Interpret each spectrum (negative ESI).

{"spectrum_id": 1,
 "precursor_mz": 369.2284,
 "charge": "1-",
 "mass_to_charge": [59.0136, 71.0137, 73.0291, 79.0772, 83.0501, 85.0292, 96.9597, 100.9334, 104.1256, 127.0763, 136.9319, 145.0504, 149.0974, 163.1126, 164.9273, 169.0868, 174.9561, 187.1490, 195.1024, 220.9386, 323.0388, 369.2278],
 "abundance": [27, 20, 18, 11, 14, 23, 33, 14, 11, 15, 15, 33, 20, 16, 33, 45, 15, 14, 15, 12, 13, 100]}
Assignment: C20H33O6-; most likely C20H34O6 as [M-H]-. No structure assigned. Confidence 0.72. Retention 9.2 min. Energy setting: 35.
Peak formulas, by exact mass: m/z 369.2278 C20H33O6- (precursor); m/z 195.1024 C11H15O3-; m/z 187.1490 C14H19-; m/z 169.0868 C9H13O3-; m/z 163.1126 C11H15O-; m/z 149.0974 C10H13O-; m/z 145.0504 C6H9O4-; m/z 127.0763 C7H11O2-; m/z 85.0292 C4H5O2-; m/z 83.0501 C5H7O-; m/z 73.0291 C3H5O2-; m/z 71.0137 C3H3O2-; m/z 59.0136 C2H3O2-

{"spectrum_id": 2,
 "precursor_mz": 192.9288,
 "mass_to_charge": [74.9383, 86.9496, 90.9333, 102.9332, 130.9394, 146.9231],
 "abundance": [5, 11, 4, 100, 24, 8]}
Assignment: Likely inorganic or metal-containing ion. Confidence 0.80. Retention 9.2 min. Energy setting: 35.

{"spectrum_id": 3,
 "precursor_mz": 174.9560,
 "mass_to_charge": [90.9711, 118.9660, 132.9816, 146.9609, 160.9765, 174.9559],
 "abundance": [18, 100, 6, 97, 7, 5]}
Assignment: Reads as calcium adduct ion (CaC3H3O6-). Confidence 0.89. Retention 9.2 min. Energy setting: 35.

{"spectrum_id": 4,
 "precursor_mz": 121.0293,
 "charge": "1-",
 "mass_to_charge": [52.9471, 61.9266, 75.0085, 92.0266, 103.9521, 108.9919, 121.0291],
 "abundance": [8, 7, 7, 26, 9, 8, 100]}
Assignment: Ion formula C7H5O2-; adduct and structure open. A better scan would help confirm this. Retention 9.2 min. Energy setting: 35.

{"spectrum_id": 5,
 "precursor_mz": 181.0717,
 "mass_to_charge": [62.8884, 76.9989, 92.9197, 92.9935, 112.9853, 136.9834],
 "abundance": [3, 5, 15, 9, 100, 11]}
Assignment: Best ion formula, uncertain: C6H13O6-. Much of the strong signal is not assigned to this ion. Retention 9.2 min. Energy setting: 35.

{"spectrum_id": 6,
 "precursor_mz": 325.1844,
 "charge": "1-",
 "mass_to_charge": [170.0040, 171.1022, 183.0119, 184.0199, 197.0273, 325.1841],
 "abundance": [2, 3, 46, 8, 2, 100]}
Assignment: Tentatively 4-dodecan-6-ylbenzenesulfonic acid, CCCCCCC(CCCCC)c1ccc(S(=O)(=O)O)cc1 or a related isomer (C18H30O3S, [M-H]-). Confidence 0.52. Retention 9.2 min. Energy setting: 35.
Possible structures for C18H30O3S [M-H]- (probability): 4-dodecan-3-ylbenzenesulfonic acid, CCCCCCCCCC(CC)c1ccc(S(=O)(=O)O)cc1: 0.30; 4-dodecan-2-ylbenzenesulfonic acid, CCCCCCCCCCC(C)c1ccc(S(=O)(=O)O)cc1: 0.09; 4-dodecan-6-ylbenzenesulfonic acid, CCCCCCC(CCCCC)c1ccc(S(=O)(=O)O)cc1: 0.03; 4-(4,6,8-trimethylnonan-3-yl)benzenesulfonic acid, CCC(c1ccc(S(=O)(=O)O)cc1)C(C)CC(C)CC(C)C: 0.03; other: 0.55
Peak formulas, by exact mass: m/z 325.1841 C18H29O3S- (precursor); m/z 197.0273 C9H9O3S-; m/z 184.0199 C8H8O3S-•; m/z 183.0119 C8H7O3S-; m/z 171.1022 C9H15O3-

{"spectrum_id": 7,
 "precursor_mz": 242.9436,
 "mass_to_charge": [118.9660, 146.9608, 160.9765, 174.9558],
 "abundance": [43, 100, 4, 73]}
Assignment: Likely inorganic or metal-containing ion. A better scan would help confirm this. Confidence 0.78. Retention 9.2 min. Energy setting: 35.

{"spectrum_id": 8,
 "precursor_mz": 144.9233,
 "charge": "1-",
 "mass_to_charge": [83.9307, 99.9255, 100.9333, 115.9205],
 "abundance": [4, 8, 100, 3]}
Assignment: Likely inorganic or metal-containing ion. Confidence 0.80. Retention 9.2 min. Energy setting: 35.

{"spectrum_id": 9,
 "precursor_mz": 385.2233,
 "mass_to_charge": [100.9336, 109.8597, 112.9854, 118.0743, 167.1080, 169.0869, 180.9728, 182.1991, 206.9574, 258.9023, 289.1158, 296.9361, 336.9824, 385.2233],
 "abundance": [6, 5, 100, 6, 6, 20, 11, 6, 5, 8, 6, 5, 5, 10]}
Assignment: Best ion formula, uncertain: C20H33O7-. A better scan would help confirm this. Much of the strong signal is not assigned to this ion. Retention 9.2 min. Energy setting: 35.

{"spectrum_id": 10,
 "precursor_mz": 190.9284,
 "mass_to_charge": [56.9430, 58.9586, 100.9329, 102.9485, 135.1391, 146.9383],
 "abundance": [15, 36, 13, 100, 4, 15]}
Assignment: Likely inorganic or metal-containing ion. Confidence 0.80. Retention 9.2 min. Energy setting: 35.

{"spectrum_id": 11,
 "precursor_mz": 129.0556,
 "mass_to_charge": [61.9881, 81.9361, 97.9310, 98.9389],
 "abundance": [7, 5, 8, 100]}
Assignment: Best ion formula, uncertain: C6H9O3-. A better scan would help confirm this. Much of the strong signal is not assigned to this ion. The spectrum may be mixed. Retention 9.2 min. Energy setting: 35.

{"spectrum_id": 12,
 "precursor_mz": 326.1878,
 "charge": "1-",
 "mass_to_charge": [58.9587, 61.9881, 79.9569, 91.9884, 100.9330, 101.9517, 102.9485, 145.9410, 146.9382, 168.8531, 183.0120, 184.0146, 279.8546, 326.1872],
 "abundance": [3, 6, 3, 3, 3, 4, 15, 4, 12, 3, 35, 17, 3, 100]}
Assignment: Ion formula C18H29O3S-; adduct and structure open. What was isolated is the M+1 isotope of that ion. Retention 9.2 min. Energy setting: 35.

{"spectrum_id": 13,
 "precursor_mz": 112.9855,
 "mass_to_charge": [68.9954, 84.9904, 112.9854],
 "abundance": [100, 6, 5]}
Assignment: Likely Trifluoroacetic acid, O=C(O)C(F)(F)F (C2HF3O2, [M-H]-). Confidence 0.81. Retention 9.2 min. Energy setting: 35.
Possible structures for C2HF3O2 [M-H]- (probability): Trifluoroacetic acid, O=C(O)C(F)(F)F: 0.81; other: 0.19
Peak formulas, by exact mass: m/z 112.9854 C2F3O2- (precursor); m/z 84.9904 CF3O- (loss of CO); m/z 68.9954 CF3- (loss of CO2)

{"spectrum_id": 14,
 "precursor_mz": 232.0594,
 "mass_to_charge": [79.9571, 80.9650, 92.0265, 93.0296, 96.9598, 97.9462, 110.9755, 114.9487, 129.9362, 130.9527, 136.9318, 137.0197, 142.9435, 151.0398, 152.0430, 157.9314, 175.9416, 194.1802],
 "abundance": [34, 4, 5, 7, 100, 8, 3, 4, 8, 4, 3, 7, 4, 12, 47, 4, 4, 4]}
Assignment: Likely inorganic or metal-containing ion. A better scan would help confirm this. Confidence 0.78. The spectrum may be mixed. Retention 9.2 min. Energy setting: 35.

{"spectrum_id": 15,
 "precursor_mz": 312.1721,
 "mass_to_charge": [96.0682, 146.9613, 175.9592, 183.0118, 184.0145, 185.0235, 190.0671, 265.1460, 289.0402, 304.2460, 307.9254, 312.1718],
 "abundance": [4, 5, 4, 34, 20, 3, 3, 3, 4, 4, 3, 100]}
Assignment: Ion formula C17H27O3S-; adduct and structure open. What was isolated is the M+1 isotope of that ion. Retention 9.2 min. Energy setting: 35.

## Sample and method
Sample origin: Homo sapiens
Instrument: Thermo Fusion Tribrid Orbitrap
Preparation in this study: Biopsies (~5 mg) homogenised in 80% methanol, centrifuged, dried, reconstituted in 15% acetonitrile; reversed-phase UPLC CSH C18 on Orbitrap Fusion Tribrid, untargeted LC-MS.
Clinical group: ulcerative colitis
Material: colon biopsy
Treatment: after FMT-AID
Run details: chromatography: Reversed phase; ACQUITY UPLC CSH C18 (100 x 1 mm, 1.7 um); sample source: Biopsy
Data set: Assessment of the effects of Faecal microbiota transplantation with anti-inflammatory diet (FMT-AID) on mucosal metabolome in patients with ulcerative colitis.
